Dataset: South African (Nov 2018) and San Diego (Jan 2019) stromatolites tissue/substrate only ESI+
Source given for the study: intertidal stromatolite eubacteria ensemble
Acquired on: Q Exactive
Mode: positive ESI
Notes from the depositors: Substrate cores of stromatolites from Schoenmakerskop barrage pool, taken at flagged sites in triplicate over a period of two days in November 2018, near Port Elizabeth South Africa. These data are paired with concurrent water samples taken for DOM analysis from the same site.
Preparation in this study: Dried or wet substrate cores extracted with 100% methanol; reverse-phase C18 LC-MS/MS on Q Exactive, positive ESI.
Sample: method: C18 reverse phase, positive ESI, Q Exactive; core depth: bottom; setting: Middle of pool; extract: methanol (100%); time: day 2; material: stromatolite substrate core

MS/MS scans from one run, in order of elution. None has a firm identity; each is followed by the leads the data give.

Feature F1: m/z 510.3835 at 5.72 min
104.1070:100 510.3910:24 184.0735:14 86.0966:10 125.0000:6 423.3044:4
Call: Small ions: 104.1070 C5H14NO+, 86.0966 C5H12N+. No confident formula. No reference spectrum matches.

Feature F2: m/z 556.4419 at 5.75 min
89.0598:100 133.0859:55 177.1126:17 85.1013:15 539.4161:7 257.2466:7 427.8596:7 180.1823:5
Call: [M+NH4]+ of C28H58O9; a weak lead is Octaethylene glycol monododecyl ether, CCCCCCCCCCCCOCCOCCOCCOCCOCCOCCOCCOCCO or something close to it. Likely class: Organooxygen compounds.
Assigned peaks: m/z 85.1013 C6H13+; m/z 89.0598 C4H9O2+; m/z 133.0859 C6H13O3+; m/z 177.1126 C8H17O4+; m/z 257.2466 C16H33O2+; m/z 539.4161 C28H59O9+ (loss of NH3)
Candidates for C28H58O9 [M+NH4]+, with the chance of each: Octaethylene glycol monododecyl ether, CCCCCCCCCCCCOCCOCCOCCOCCOCCOCCOCCOCCO (0.56); none of these (0.44)

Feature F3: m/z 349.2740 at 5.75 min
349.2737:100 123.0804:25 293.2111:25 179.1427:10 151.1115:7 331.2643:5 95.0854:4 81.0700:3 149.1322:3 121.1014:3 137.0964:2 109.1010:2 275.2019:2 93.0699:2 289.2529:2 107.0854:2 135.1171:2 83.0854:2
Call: Composition C22H37O3+; not identified further. This scan alone may not settle the call.
Assigned peaks: m/z 81.0700 C6H9+; m/z 83.0854 C6H11+; m/z 93.0699 C7H9+; m/z 95.0854 C7H11+; m/z 107.0854 C8H11+; m/z 109.1010 C8H13+; m/z 121.1014 C9H13+; m/z 123.0804 C8H11O+; m/z 135.1171 C10H15+; m/z 137.0964 C9H13O+; m/z 149.1322 C11H17+; m/z 151.1115 C10H15O+ (loss of C12H22O2); m/z 179.1427 C12H19O+ (loss of C10H18O2); m/z 275.2019 C18H27O2+ (loss of C4H10O); m/z 289.2529 C20H33O+ (loss of C2H4O2); m/z 293.2111 C18H29O3+ (loss of C4H8); m/z 331.2643 C22H35O2+ (loss of H2O); m/z 349.2737 C22H37O3+ precursor

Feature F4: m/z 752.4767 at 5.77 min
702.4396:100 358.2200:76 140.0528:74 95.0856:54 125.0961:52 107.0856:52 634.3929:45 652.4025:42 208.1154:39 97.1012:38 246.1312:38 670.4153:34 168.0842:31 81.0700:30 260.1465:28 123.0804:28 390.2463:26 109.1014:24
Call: Small ions: 125.0961 C8H13O+, 109.1014 C8H13+, 107.0856 C8H11+, 97.1012 C7H13+, 95.0856 C7H11+, 81.0700 C6H9+. Candidate ion formulas, none certain: C41H70NO9S+ (score 0.21, explains 100%). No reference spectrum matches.

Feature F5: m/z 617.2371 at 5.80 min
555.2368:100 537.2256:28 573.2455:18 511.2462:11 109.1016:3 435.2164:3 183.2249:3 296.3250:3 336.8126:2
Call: Mass differences fit CO2 to 573.2455. Candidate ion formulas, none certain: C33H38NaO10+ (score 0.12, explains 84%). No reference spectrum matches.

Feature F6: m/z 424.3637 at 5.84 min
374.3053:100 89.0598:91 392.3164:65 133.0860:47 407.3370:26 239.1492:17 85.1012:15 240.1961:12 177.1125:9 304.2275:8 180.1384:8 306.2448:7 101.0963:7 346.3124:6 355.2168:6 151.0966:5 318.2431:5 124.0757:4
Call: Tentative composition C22H50NO6+.
Assigned peaks: m/z 85.1012 C6H13+; m/z 101.0963 C6H13O+; m/z 151.0966 C6H15O4+; m/z 180.1384 C11H18NO+; m/z 239.1492 C10H23O6+ (loss of C12H27N); m/z 407.3370 C22H47O6+ (loss of NH3)

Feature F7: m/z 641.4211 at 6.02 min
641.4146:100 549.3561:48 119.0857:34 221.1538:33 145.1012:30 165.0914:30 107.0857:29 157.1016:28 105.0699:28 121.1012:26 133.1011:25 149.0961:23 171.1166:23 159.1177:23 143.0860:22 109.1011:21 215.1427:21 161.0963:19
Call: Candidate ion formulas, none certain: C42H57O5+ (score 0.66, explains 100%). The first would be C42H56O5 as [M+H]+. If C42H57O5+: fragments: 549.3561 C35H49O5+, 221.1538 C14H21O2+, 215.1427 C15H19O+, 171.1166 C13H15+, 165.0914 C10H13O2+, 161.0963 C11H13O+, 159.1177 C12H15+, 157.1016 C12H13+, 149.0961 C10H13O+, 145.1012 C11H13+, 143.0860 C11H11+, 133.1011 C10H13+, 121.1012 C9H13+, 119.0857 C9H11+, 109.1011 C8H13+, 107.0857 C8H11+, 105.0699 C8H9+. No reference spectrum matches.

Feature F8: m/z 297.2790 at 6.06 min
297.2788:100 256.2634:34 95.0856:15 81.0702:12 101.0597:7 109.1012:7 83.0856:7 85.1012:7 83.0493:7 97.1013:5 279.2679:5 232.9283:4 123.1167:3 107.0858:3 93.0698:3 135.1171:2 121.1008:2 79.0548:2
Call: Ion C19H37O2+, likely [M+H]+ of C19H36O2; structure open.
Assigned peaks: m/z 79.0548 C6H7+; m/z 81.0702 C6H9+; m/z 83.0493 C5H7O+; m/z 83.0856 C6H11+; m/z 85.1012 C6H13+; m/z 93.0698 C7H9+; m/z 95.0856 C7H11+; m/z 97.1013 C7H13+; m/z 101.0597 C5H9O2+ (loss of C14H28); m/z 107.0858 C8H11+ (loss of C11H26O2); m/z 109.1012 C8H13+ (loss of C11H24O2); m/z 121.1008 C9H13+ (loss of C10H24O2); m/z 123.1167 C9H15+ (loss of C10H22O2); m/z 135.1171 C10H15+ (loss of C9H22O2); m/z 279.2679 C19H35O+ (loss of H2O); m/z 297.2788 C19H37O2+ precursor

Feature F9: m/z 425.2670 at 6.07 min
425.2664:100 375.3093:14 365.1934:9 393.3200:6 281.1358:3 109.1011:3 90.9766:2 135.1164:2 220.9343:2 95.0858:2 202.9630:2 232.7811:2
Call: Composition C25H38NaO4+; not identified further. Another ion of the same compound would help confirm this.

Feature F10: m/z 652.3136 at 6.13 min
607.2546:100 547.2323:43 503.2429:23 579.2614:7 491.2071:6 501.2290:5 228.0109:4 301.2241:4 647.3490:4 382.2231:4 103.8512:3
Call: Mass differences fit C2H7N to 607.2546. Candidate ion formulas, none certain: C36H46NO10+ (score 0.17, explains 90%). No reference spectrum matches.

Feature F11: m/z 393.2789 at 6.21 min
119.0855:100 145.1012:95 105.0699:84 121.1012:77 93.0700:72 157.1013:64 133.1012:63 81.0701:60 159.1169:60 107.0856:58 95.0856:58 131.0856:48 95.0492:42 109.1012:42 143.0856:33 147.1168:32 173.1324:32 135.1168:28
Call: Ion C27H37O2+, likely [M+H]+ of C27H36O2; structure open. Likely class: Prenol lipids.
Assigned peaks: m/z 81.0701 C6H9+; m/z 93.0700 C7H9+; m/z 95.0492 C6H7O+; m/z 95.0856 C7H11+; m/z 105.0699 C8H9+; m/z 107.0856 C8H11+; m/z 109.1012 C8H13+; m/z 119.0855 C9H11+; m/z 121.1012 C9H13+; m/z 131.0856 C10H11+; m/z 133.1012 C10H13+; m/z 135.1168 C10H15+; m/z 143.0856 C11H11+; m/z 145.1012 C11H13+; m/z 147.1168 C11H15+; m/z 157.1013 C12H13+; m/z 159.1169 C12H15+; m/z 173.1324 C13H17+
Candidates for C27H36O2 [M+H]+, with the chance of each: 3-hydroxy-10'-apo-alpha-carotenal, CC(C=CC=O)=CC=CC=C(C)C=CC=C(C)C=CC1C(C)=CC(O)CC1(C)C (0.37); none of these (0.63)

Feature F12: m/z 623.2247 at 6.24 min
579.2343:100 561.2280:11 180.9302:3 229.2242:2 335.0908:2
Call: Mass differences fit CO2 to 579.2343. Candidate ion formulas, none certain: C35H36NaO9+ (score 0.12, explains 82%). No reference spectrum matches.

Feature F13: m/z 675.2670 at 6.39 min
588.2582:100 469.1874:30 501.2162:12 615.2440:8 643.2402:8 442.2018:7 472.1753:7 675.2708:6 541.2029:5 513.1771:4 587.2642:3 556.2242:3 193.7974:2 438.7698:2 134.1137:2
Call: Candidate ion formulas, none certain: C35H39N4O10+ (score 0.08, explains 83%). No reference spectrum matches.

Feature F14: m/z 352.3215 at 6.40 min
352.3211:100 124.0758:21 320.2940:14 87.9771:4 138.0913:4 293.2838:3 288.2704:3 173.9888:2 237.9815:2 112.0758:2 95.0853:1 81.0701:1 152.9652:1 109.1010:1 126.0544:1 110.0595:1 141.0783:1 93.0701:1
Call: Tentative composition C22H42NO2+.
Assigned peaks: m/z 81.0701 C6H9+; m/z 93.0701 C7H9+; m/z 95.0853 C7H11+; m/z 109.1010 C8H13+; m/z 110.0595 C6H8NO+; m/z 112.0758 C6H10NO+; m/z 124.0758 C7H10NO+; m/z 126.0544 C6H8NO2+; m/z 138.0913 C8H12NO+; m/z 288.2704 C20H34N+ (loss of C2H8O2); m/z 293.2838 C20H37O+ (loss of C2H5NO); m/z 320.2940 C21H38NO+ (loss of CH4O); m/z 352.3211 C22H42NO2+ precursor
Candidates for C22H41NO2 [M+H]+, with the chance of each: 2-heptadec-1-enyl-4-methoxy-4-methyl-5H-1,3-oxazole, CCCCCCCCCCCCCCCC=CC1=NC(C)(OC)CO1 (0.12); 2-heptadec-2-enyl-4-methoxy-4-methyl-5H-1,3-oxazole, CCCCCCCCCCCCCCC=CCC1=NC(C)(OC)CO1 (0.05); none of these (0.83)

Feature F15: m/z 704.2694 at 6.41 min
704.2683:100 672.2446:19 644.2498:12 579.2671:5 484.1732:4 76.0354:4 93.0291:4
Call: Tentative composition C37H39N5NaO8+. Another ion of the same compound would help confirm this.
Assigned peaks: m/z 644.2498 C35H35N5NaO6+ (loss of C2H4O2); m/z 672.2446 C36H35N5NaO7+ (loss of CH4O); m/z 704.2683 C37H39N5NaO8+ precursor

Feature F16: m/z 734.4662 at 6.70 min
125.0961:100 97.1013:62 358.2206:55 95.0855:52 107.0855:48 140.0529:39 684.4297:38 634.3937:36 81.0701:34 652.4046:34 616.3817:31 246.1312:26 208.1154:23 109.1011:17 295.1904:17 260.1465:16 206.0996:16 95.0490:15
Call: Small ions: 125.0961 C8H13O+, 109.1011 C8H13+, 107.0855 C8H11+, 97.1013 C7H13+, 95.0855 C7H11+, 81.0701 C6H9+. Candidate ion formulas, none certain: C41H68NO8S+ (score 0.09, explains 100%). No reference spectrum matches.

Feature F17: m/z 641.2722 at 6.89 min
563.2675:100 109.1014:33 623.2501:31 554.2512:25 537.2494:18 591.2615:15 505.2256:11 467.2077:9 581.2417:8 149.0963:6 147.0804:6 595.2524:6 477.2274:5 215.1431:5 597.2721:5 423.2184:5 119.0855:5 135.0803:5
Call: Small ions: 149.0963 C10H13O+, 109.1014 C8H13+. No confident formula. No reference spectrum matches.

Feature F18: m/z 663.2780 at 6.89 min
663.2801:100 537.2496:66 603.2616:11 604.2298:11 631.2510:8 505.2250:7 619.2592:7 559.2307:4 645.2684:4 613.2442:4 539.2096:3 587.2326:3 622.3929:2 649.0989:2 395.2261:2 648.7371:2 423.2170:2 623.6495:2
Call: Mass differences fit CH4O to 631.2510. Candidate ion formulas, none certain: C35H44NaO11+ (score 0.37, explains 68%). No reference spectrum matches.

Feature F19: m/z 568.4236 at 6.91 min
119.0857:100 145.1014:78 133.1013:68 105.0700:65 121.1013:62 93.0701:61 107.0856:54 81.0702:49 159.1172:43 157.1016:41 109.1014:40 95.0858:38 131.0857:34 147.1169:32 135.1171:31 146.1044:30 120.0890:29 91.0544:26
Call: Tentative composition C40H55O2+. The selected precursor is its M+1 isotope peak.

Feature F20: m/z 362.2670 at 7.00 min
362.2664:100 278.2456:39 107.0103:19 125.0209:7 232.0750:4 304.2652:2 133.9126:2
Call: Ion C20H37NNaO3+, likely [M+Na]+ of C20H37NO3; structure open.
Assigned peaks: m/z 107.0103 C4H4NaO2+; m/z 125.0209 C4H6NaO3+; m/z 278.2456 C16H33NNaO+ (loss of C4H4O2); m/z 304.2652 C20H34NO+ (loss of H3NaO2); m/z 362.2664 C20H37NNaO3+ precursor

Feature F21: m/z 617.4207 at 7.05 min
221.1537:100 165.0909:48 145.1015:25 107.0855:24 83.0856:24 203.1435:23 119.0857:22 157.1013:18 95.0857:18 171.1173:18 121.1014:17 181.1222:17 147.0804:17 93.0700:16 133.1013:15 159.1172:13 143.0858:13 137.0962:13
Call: Ion C40H57O5+, likely [M+H]+ of C40H56O5; structure open. Likely class: Prenol lipids.
Assigned peaks: m/z 83.0856 C6H11+; m/z 93.0700 C7H9+; m/z 95.0857 C7H11+; m/z 107.0855 C8H11+; m/z 119.0857 C9H11+; m/z 121.1014 C9H13+; m/z 133.1013 C10H13+; m/z 137.0962 C9H13O+; m/z 143.0858 C11H11+; m/z 145.1015 C11H13+; m/z 147.0804 C10H11O+; m/z 157.1013 C12H13+; m/z 159.1172 C12H15+; m/z 165.0909 C10H13O2+; m/z 171.1173 C13H15+; m/z 181.1222 C11H17O2+; m/z 203.1435 C14H19O+; m/z 221.1537 C14H21O2+

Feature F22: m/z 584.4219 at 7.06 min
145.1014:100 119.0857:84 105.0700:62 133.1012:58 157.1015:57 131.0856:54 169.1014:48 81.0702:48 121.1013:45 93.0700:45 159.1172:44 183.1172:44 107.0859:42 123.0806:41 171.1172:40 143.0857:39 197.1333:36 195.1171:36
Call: Small ions: 171.1172 C13H15+, 169.1014 C13H13+, 159.1172 C12H15+, 157.1015 C12H13+, 145.1014 C11H13+, 143.0857 C11H11+, 133.1012 C10H13+, 131.0856 C10H11+, 123.0806 C8H11O+, 121.1013 C9H13+, 119.0857 C9H11+, 107.0859 C8H11+, 105.0700 C8H9+, 93.0700 C7H9+, 81.0702 C6H9+. Candidate ion formulas, none certain: C38H54N3O2+ (score 0.13, explains 100%). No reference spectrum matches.

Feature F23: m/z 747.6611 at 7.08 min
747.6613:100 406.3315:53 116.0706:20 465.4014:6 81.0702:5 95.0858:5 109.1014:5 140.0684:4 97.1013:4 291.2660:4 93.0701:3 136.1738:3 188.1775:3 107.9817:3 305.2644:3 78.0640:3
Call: Small ions: 116.0706 C5H10NO2+, 109.1014 C8H13+, 97.1013 C7H13+, 95.0858 C7H11+, 93.0701 C7H9+, 81.0702 C6H9+. Candidate ion formulas, none certain: C46H87N2O5+ (score 0.42, explains 70%). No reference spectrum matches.

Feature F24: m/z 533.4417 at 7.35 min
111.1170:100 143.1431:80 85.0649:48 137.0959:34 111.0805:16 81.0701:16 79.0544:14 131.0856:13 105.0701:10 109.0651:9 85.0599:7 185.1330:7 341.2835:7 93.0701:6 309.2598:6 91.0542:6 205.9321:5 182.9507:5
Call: Candidate ion formulas, none certain: C30H61O7+ (score 0.68, explains 78%). The first would be C30H60O7 as [M+H]+. If C30H61O7+: assigned ions: 185.1330 C14H17+, 143.1431 C9H19O+, 137.0959 C9H13O+, 131.0856 C10H11+, 111.1170 C8H15+, 111.0805 C7H11O+, 109.0651 C7H9O+, 105.0701 C8H9+, 93.0701 C7H9+, 91.0542 C7H7+, 85.0649 C5H9O+, 81.0701 C6H9+, 79.0544 C6H7+. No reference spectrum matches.

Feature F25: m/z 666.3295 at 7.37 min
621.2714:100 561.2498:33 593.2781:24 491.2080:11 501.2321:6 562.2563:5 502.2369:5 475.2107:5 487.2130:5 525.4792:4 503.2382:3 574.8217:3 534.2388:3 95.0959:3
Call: Tentative composition C38H44N5O6+.
Assigned peaks: m/z 491.2080 C30H27N4O3+ (loss of C8H17NO3); m/z 501.2321 C37H29N2+ (loss of CH15N3O6); m/z 561.2498 C34H33N4O4+ (loss of C4H11NO2); m/z 593.2781 C35H37N4O5+ (loss of C3H7NO); m/z 621.2714 C36H37N4O6+ (loss of C2H7N)
Candidates for C38H43N5O6 [M+H]+, with the chance of each: COc1cccc(OC)c1-c1cc(C(=O)NC2(C(=O)O)C3CC4CC(C3)CC2C4)nn1-c1ccc(C(=O)NCCN(C)C)c2ccccc12 (0.05); COc1cccc(OC)c1-c1c(C(=O)NCCN(C)C)c(C(=O)NC2(C(=O)O)C3CC4CC(C3)CC2C4)nn1-c1cccc2ccccc12 (0.05); none of these (0.90)
